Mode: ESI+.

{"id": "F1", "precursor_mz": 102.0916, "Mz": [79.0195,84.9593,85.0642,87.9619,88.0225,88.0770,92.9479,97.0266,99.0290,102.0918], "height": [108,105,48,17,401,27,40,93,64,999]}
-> Ion formula probably C5H12NO+. A better scan would help confirm this. Elutes at 399 s.

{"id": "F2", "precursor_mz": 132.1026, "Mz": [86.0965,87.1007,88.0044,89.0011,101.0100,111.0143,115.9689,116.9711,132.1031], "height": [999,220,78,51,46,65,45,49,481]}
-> Likely formula C6H13NO2 ([M+H]+, ion C6H14NO2+). Class: Carboxylic acids and derivatives. A better scan would help confirm this. Elutes at 400 s.
Possible structures for C6H13NO2 [M+H]+ (probability): Leucine, CC(C)CC(N)C(=O)O 0.47; Isoleucine, CCC(C)C(N)C(=O)O 0.06; none of these 0.47
Annotated peaks: m/z 132.1031 C6H14NO2+ (precursor); m/z 86.0965 C5H12N+ (CH2O2 lost)

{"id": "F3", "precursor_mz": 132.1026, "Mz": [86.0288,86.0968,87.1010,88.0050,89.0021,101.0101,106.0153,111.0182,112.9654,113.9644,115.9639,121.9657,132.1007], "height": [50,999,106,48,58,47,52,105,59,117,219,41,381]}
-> Likely formula C6H13NO2 ([M+H]+, ion C6H14NO2+). Class: Carboxylic acids and derivatives. A better scan would help confirm this. Elutes at 401 s.
Possible structures for C6H13NO2 [M+H]+ (probability): Leucine, CC(C)CC(N)C(=O)O 0.47; Isoleucine, CCC(C)C(N)C(=O)O 0.06; none of these 0.47
Annotated peaks: m/z 132.1007 C6H14NO2+ (precursor); m/z 86.0968 C5H12N+ (CH2O2 lost)

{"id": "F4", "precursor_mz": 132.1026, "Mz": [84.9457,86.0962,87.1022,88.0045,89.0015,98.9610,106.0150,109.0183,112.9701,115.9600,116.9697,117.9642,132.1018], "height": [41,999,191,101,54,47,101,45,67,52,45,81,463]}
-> Likely formula C6H13NO2 ([M+H]+, ion C6H14NO2+). Class: Carboxylic acids and derivatives. A better scan would help confirm this. Elutes at 402 s.
Possible structures for C6H13NO2 [M+H]+ (probability): Leucine, CC(C)CC(N)C(=O)O 0.12; Isoleucine, CCC(C)C(N)C(=O)O 0.06; Norleucine, CCCCC(N)C(=O)O 0.04; none of these 0.78
Annotated peaks: m/z 132.1018 C6H14NO2+ (precursor); m/z 86.0962 C5H12N+ (CH2O2 lost)

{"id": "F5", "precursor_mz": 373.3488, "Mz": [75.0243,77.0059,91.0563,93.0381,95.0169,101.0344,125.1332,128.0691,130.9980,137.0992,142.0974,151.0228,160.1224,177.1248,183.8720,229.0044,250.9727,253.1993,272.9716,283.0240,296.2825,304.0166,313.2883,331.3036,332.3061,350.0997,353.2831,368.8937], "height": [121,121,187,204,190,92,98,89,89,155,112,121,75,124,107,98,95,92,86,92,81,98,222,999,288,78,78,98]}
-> Small ions: 142.0974 C6H12N3O+, 125.1332 C9H17+, 101.0344 C3H5N2O2+. Formula: undetermined. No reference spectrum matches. Elutes at 402 s.

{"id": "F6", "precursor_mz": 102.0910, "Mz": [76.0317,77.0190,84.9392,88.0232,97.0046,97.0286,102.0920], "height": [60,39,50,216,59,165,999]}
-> Ion formula probably C5H12NO+. Elutes at 403 s.

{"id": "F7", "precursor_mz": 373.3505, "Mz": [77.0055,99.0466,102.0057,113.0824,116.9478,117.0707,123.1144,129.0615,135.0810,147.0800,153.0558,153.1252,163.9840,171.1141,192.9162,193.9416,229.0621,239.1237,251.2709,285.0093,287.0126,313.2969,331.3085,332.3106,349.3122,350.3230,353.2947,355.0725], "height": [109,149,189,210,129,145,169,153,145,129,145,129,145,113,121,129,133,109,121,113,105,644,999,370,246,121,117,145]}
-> Small ions: 153.0558 C8H9O3+, 135.0810 C9H11O+, 117.0707 C9H9+, 113.0824 C4H9N4+. Formula: undetermined. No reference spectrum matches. Elutes at 404 s.

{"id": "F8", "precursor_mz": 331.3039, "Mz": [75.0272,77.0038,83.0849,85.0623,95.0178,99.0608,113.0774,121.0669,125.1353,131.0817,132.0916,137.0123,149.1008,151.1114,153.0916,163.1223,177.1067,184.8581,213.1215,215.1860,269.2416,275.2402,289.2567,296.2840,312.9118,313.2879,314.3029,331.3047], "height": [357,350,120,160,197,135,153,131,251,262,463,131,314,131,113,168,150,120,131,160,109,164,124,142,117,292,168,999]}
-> Losses from the precursor: C3H6 to 289.2567, C4H8 to 275.2402. Small ions: 131.0817 C5H11N2O2+, 83.0849 C6H11+. Formula: undetermined. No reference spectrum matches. Elutes at 408 s.

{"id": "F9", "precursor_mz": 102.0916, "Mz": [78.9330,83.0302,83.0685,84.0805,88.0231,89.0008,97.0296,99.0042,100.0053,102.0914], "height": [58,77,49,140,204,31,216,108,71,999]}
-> Ion formula probably C5H12NO+. A better scan would help confirm this. Elutes at 408 s.

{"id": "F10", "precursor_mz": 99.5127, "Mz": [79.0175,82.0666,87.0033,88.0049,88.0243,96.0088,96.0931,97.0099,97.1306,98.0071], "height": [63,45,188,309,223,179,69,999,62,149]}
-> Formula: undetermined. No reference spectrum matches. Elutes at 409 s.

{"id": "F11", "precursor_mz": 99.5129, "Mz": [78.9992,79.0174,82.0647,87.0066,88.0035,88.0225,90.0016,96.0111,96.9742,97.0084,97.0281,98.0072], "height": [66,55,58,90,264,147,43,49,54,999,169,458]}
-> Formula: undetermined. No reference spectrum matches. Elutes at 410 s.

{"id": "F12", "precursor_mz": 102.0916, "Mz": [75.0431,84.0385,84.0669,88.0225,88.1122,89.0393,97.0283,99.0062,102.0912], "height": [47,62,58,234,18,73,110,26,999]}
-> Ion formula probably C5H12NO+. Elutes at 410 s.

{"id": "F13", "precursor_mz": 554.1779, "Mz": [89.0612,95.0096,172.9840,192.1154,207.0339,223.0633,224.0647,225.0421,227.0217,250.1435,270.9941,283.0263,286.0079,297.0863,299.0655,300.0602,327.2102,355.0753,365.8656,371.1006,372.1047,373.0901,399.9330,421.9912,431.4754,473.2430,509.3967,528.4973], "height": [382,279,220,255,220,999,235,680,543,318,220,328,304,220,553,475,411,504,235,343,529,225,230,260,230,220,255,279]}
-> Formula: undetermined. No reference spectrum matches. Elutes at 410 s.

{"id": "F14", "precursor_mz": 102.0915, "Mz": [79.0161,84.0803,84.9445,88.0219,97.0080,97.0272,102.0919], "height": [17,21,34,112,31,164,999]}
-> Ion formula probably C5H12NO+. Elutes at 411 s.

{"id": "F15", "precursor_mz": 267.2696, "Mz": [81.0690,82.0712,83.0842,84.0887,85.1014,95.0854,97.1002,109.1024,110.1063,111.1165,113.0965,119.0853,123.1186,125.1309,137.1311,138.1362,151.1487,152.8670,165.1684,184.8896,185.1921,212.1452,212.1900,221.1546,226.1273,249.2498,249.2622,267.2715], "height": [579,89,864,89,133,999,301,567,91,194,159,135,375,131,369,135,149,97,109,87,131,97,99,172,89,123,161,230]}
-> Composition C18H35O+; not identified further. A better scan would help confirm this. Elutes at 411 s.

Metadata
MS platform: maXis
Run type: blank
Dataset: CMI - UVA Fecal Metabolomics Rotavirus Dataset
